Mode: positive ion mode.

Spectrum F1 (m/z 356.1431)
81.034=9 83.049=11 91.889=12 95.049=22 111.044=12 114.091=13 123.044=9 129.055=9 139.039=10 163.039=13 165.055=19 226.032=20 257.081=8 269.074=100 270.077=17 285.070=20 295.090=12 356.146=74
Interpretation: Low-mass fragments fit 139.039 C7H7O3+, 129.055 C6H9O3+, 123.044 C7H7O2+, 114.091 C6H12NO+, 111.044 C6H7O2+, 95.049 C6H7O+, 83.049 C5H7O+, 81.034 C5H5O+. No formula scored well. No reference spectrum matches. Retention 130 s.

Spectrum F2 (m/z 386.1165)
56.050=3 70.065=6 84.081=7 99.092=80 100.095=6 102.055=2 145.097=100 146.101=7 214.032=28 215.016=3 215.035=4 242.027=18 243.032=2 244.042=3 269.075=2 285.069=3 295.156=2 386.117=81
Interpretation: Formula candidates: C19H20N3O4S+ (score 0.90, explains 83%). The first would be C19H19N3O4S as [M+H]+. If C19H20N3O4S+: assigned ions: 242.027 C13H8NO2S+, 214.032 C12H8NOS+, 145.097 C6H13N2O2+, 99.092 C5H11N2+, 84.081 C5H10N+, 70.065 C4H8N+. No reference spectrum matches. Retention 130 s.

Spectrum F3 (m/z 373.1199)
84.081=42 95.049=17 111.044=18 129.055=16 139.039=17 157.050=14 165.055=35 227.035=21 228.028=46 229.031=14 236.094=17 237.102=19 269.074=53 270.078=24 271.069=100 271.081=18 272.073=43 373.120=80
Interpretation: Low-mass fragments fit 157.050 C7H9O4+, 139.039 C7H7O3+, 129.055 C6H9O3+, 111.044 C6H7O2+, 95.049 C6H7O+, 84.081 C5H10N+. Possible markers: 84.081 (lysine or pipecolate immonium). No formula scored well. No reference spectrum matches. Retention 131 s.

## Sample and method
Organism or sample type: Homo sapiens
MS platform: Q Exactive
Sample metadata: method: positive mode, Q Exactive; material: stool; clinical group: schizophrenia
Data set: Schizophrenia and aging study
